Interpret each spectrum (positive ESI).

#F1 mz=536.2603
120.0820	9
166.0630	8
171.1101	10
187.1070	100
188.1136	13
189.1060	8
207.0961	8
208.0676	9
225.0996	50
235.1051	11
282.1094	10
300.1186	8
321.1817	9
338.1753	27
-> Ion C26H43NNaO7S+, likely [M+Na]+ of C26H43NO7S; structure open. Another ion of the same compound would help confirm this. RT = 3.0 min.
Peaks:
  300.1186 C15H19NNaO4+
  207.0961 C10H16NaO3+
  187.1070 C11H16NaO+
  120.0820 C5H14NS+

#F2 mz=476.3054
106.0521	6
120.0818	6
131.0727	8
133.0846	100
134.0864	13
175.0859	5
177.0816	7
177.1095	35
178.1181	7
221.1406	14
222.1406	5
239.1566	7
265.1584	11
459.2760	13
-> [M+NH4]+ of C20H42O11, probably decaethylene glycol, OCCOCCOCCOCCOCCOCCOCCOCCOCCOCCO. Class: Organooxygen compounds. RT = 3.0 min.
Candidates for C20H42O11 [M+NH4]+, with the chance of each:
  decaethylene glycol, OCCOCCOCCOCCOCCOCCOCCOCCOCCOCCO, p=0.83
  not listed, p=0.17
Peaks:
  459.2760 C20H43O11+
  177.1095 C8H17O4+ (*CCOCCOCCOCCO)
  133.0846 C6H13O3+ (*CCOCCOCCO)

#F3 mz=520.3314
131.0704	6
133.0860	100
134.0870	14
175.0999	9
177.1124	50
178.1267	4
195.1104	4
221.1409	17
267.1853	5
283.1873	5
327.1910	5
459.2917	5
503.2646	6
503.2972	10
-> [M+NH4]+ of C22H46O12, probably undecaethylene glycol, OCCOCCOCCOCCOCCOCCOCCOCCOCCOCCOCCO. Class: Organooxygen compounds. RT = 3.1 min.
Candidates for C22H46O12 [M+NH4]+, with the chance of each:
  undecaethylene glycol, OCCOCCOCCOCCOCCOCCOCCOCCOCCOCCOCCO, p=0.83
  not listed, p=0.17
Peaks:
  283.1873 C16H27O4+
  177.1124 C8H17O4+ (*CCOCCOCCOCCO)
  133.0860 C6H13O3+ (*CCOCCOCCO)
  131.0704 C6H11O3+

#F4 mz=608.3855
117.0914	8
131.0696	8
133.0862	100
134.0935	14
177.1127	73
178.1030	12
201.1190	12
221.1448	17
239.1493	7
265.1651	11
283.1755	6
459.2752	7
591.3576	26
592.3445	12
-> Tentatively HO-PEG13-OH, OCCOCCOCCOCCOCCOCCOCCOCCOCCOCCOCCOCCOCCO (C26H54O14, [M+NH4]+). Class: Organooxygen compounds. A better scan would help confirm this. RT = 3.3 min.
Candidates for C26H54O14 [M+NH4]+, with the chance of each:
  HO-PEG13-OH, OCCOCCOCCOCCOCCOCCOCCOCCOCCOCCOCCOCCOCCO, p=0.67
  not listed, p=0.33
Peaks:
  592.3445 C25H54NO14+
  591.3576 C26H55O14+
  459.2752 C20H43O11+
  283.1755 C12H27O7+
  265.1651 C12H25O6+
  239.1493 C10H23O6+
  177.1127 C8H17O4+
  133.0862 C6H13O3+
  131.0696 C6H11O3+
  117.0914 C6H13O2+

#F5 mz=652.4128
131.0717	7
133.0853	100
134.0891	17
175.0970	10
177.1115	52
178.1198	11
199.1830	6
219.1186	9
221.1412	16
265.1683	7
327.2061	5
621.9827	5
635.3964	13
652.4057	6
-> [M+NH4]+ of C28H58O15, probably HO-PEG14-OH, OCCOCCOCCOCCOCCOCCOCCOCCOCCOCCOCCOCCOCCOCCO. A better scan would help confirm this. RT = 3.4 min.
Candidates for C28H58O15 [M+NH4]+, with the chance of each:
  HO-PEG14-OH, OCCOCCOCCOCCOCCOCCOCCOCCOCCOCCOCCOCCOCCOCCO, p=0.75
  not listed, p=0.25
Peaks:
  652.4057 C28H62NO15+ precursor
  327.2061 C25H27+
  178.1198 C11H16NO+
  177.1115 C8H17O4+ (*CCOCCOCCOCCO)
  175.0970 C8H15O4+
  133.0853 C6H13O3+ (*CCOCCOCCO)

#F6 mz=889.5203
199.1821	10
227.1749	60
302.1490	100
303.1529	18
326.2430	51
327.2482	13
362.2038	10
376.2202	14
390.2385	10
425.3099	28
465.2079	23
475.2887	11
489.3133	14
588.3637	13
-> Tentatively CC(C)CC(N)C(=O)NC(CC(C)C)C(=O)NC(C(=O)NC(C(=O)NC(Cc1ccc(O)cc1)C(=O)N1CCCC1C(=O)NC(Cc1c[nH]c2ccccc12)C(=O)O)C(C)C)C(C)C or a related isomer (C47H68N8O9, [M+H]+). Class: Polypeptides. RT = 4.1 min.
Candidates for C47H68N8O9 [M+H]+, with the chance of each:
  CC(C)CC(N)C(=O)NC(CC(C)C)C(=O)NC(C(=O)NC(C(=O)NC(Cc1ccc(O)cc1)C(=O)N1CCCC1C(=O)NC(Cc1c[nH]c2ccccc12)C(=O)O)C(C)C)C(C)C, p=0.65
  not listed, p=0.35
Peaks:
  227.1749 C12H23N2O2+

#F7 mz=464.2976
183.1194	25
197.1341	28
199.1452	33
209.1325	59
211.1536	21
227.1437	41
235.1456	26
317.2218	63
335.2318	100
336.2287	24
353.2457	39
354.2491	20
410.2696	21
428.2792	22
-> Ion C26H42NO6+, likely [M+H]+ of C26H41NO6; structure open. Class: Steroids and steroid derivatives. RT = 4.3 min.
Candidates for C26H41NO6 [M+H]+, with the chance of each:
  7-oxo-glycodeoxycholate, CC(CCC(=O)NCC(=O)O)C1CCC2C3C(=O)CC4CC(O)CCC4(C)C3CC(O)C12C, p=0.49
  not listed, p=0.51
Peaks:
  428.2792 C26H38NO4+
  410.2696 C26H36NO3+
  353.2457 C24H33O2+
  336.2287 C23H30NO+
  335.2318 C24H31O+
  317.2218 C24H29+
  235.1456 C18H19+
  227.1437 C16H19O+
  209.1325 C16H17+
  199.1452 C15H19+

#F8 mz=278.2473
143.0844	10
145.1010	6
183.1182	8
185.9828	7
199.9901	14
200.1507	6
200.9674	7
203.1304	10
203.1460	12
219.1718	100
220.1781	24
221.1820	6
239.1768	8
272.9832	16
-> Tentative composition C18H32NO+. Class: Benzene and substituted derivatives. RT = 4.3 min.
Peaks:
  219.1718 C15H23O+
  145.1010 C11H13+
  143.0844 C11H11+

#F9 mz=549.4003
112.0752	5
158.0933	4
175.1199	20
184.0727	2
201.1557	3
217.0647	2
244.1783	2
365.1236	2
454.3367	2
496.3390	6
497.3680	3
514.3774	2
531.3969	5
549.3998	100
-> Tentative composition C30H53N4O5+. RT = 4.5 min.
Candidates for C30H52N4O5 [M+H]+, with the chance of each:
  Arg-UDCA, CC(CCC(=O)NC(CCCNC(=N)N)C(=O)O)C1CCC2C3C(O)CC4CC(O)CCC4(C)C3CCC12C, p=0.08
  Arg-DCA, CC(CCC(=O)NC(CCCNC(=N)N)C(=O)O)C1CCC2C3CCC4CC(O)CCC4(C)C3CC(O)C12C, p=0.06
  not listed, p=0.86
Peaks:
  549.3998 C30H53N4O5+ precursor
  497.3680 C26H49N4O5+
  244.1783 C15H22N3+
  217.0647 C16H9O+
  112.0752 C6H10NO+

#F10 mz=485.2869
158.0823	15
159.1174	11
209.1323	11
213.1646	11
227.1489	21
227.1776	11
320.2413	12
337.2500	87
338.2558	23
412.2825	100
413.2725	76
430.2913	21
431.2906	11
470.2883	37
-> Tentative composition C27H42NaO6+. Another ion of the same compound would help confirm this. RT = 4.6 min.
Peaks:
  213.1646 C16H21+
  209.1323 C16H17+
  159.1174 C12H15+

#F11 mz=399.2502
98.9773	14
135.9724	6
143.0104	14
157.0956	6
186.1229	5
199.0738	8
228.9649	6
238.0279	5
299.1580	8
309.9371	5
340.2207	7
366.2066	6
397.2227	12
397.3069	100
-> Tentative composition C18H40O7P+. Some main peaks are unassigned, so the spectrum may be mixed. RT = 4.6 min

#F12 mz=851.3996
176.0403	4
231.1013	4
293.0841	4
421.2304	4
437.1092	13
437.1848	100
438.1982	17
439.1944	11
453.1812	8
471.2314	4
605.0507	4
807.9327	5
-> Tentative composition C48H60NaO12+. RT = 5.4 min.
Candidates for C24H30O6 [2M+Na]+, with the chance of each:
  Eplerenone, COC(=O)C1CC2=CC(=O)CCC2(C)C23OC2CC2(C)C(CCC24CCC(=O)O4)C13, p=0.30
  not listed, p=0.70

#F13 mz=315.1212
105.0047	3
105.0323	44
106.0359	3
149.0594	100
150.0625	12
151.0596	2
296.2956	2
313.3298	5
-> [M+H]+ of C18H18O5, probably Diethylene glycol dibenzoate, O=C(OCCOCCOC(=O)c1ccccc1)c1ccccc1. RT = 5.6 min.
Candidates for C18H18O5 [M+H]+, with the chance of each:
  Diethylene glycol dibenzoate, O=C(OCCOCCOC(=O)c1ccccc1)c1ccccc1, p=0.83
  not listed, p=0.17
Peaks:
  149.0594 C9H9O2+ (*CCOC(=O)c1ccccc1)
  105.0323 C7H5O+ benzoyl

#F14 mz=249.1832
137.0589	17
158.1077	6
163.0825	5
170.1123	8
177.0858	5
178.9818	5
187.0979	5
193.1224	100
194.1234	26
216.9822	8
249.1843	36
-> Ion C16H25O2+, likely [M+H]+ of C16H24O2; structure open. A better scan would help confirm this. RT = 6.1 min.
Candidates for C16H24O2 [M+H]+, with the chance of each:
  3',5'-Bis(tert-butyl)-4'-hydroxyacetophenone, CC(=O)c1cc(C(C)(C)C)c(O)c(C(C)(C)C)c1, p=0.29
  not listed, p=0.71
Peaks:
  249.1843 C16H25O2+ precursor
  193.1224 C12H17O2+
  137.0589 C8H9O2+

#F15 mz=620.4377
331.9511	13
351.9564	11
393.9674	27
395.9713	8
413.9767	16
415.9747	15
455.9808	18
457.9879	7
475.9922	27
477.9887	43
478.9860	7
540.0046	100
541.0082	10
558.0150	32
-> The ion is C32H62NO10+. A better scan would help confirm this. Some main peaks are unassigned, so the spectrum may be mixed. RT = 6.2 min

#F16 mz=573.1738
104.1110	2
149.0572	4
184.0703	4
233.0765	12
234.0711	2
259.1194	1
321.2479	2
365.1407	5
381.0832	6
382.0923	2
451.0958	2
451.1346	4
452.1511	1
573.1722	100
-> Ranked ion formulas (unconfirmed): C20H33N2O17+, score 0.09. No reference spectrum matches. RT = 6.2 min

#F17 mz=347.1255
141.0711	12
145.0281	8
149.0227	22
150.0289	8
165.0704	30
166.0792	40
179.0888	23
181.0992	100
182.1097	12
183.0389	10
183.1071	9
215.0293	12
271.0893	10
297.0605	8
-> Ranked ion formulas (unconfirmed): C14H23N2O6S+, score 0.13. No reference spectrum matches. RT = 6.3 min

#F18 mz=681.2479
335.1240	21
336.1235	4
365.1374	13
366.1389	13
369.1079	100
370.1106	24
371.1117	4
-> Ranked ion formulas (unconfirmed): C31H41N2O15+, score 0.09. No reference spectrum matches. RT = 6.3 min

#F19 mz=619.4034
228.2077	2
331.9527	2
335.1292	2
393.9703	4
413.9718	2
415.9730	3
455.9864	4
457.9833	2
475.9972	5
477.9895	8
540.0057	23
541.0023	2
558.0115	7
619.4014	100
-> Tentative composition C30H60NaO11+. RT = 6.4 min

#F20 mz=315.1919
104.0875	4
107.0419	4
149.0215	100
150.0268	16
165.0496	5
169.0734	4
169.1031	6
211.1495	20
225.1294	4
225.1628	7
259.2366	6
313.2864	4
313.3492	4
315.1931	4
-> Tentative composition C18H28NaO3+. Another ion of the same compound would help confirm this. RT = 6.5 min

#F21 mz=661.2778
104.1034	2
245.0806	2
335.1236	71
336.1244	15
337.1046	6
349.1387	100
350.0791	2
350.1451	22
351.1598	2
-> Formula: undetermined. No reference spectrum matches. RT = 6.6 min

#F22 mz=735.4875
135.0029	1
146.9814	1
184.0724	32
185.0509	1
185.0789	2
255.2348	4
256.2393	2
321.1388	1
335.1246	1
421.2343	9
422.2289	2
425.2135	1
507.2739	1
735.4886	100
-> Tentative composition C37H72N2O10P+. Another ion of the same compound would help confirm this. RT = 6.9 min.
Peaks:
  735.4886 C37H72N2O10P+ precursor
  422.2289 C19H37NO7P+
  421.2343 C20H38O7P+
  185.0789 C9H13O4+
  184.0724 C5H15NO4P+

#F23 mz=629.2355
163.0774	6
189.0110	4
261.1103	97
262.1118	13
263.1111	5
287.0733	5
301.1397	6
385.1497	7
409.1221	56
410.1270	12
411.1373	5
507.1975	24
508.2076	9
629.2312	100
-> Ion C34H38NaO10+, likely [M+Na]+ of C34H38O10; structure open. A better scan would help confirm this. RT = 7.1 min

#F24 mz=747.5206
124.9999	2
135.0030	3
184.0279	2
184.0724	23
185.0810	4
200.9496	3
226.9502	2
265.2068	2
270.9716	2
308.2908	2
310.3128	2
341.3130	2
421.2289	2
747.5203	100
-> Tentative composition C39H76N2O9P+. RT = 8.0 min.
Peaks:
  747.5203 C39H76N2O9P+ precursor
  341.3130 C20H41N2O2+
  308.2908 C20H38NO+
  184.0724 C5H15NO4P+
  135.0030 C2H3N2O5+
  124.9999 C2H6O4P+

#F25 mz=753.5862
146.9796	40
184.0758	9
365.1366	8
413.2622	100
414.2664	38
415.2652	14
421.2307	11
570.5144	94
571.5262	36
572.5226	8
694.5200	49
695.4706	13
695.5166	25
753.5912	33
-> Tentative composition C41H83N2NaO6P+. Class: Sphingolipids. RT = 8.3 min.
Peaks:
  753.5912 C41H83N2NaO6P+ precursor
  184.0758 C12H10NO+

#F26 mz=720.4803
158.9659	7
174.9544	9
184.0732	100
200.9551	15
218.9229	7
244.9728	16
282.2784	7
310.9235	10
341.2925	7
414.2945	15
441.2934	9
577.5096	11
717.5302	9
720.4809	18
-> A weak lead: PS 31:1, C37H70NO10P, [M+H]+. RT = 8.6 min.
Peaks:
  720.4809 C37H71NO10P+ precursor
  441.2934 C21H46O7P+
  414.2945 C19H45NO6P+
  282.2784 C18H36NO+

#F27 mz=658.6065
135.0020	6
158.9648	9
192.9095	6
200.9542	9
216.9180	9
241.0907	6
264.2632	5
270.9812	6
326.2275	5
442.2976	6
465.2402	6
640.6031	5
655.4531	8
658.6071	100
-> Tentative composition C41H81NNaO3+. Another ion of the same compound would help confirm this. RT = 8.6 min

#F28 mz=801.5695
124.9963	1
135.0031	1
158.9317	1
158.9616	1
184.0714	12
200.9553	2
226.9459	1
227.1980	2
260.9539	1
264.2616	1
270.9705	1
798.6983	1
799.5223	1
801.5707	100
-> Tentative composition C43H82N2O9P+. RT = 8.8 min.
Peaks:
  801.5707 C43H82N2O9P+ precursor
  227.1980 C14H27O2+
  184.0714 C5H15NO4P+
  135.0031 C2H3N2O5+
  124.9963 C4HN2O3+

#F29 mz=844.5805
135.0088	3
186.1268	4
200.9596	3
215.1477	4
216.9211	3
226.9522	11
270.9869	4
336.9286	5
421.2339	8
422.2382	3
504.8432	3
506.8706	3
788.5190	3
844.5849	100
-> Tentative composition C47H84NNaO8P+. Another ion of the same compound would help confirm this. RT = 9.0 min

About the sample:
Source given for the study: animalia
MS platform: maXis
Preparation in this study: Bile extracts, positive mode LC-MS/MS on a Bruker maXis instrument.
Method: positive mode LC-MS/MS, maXis
Material: bile
Data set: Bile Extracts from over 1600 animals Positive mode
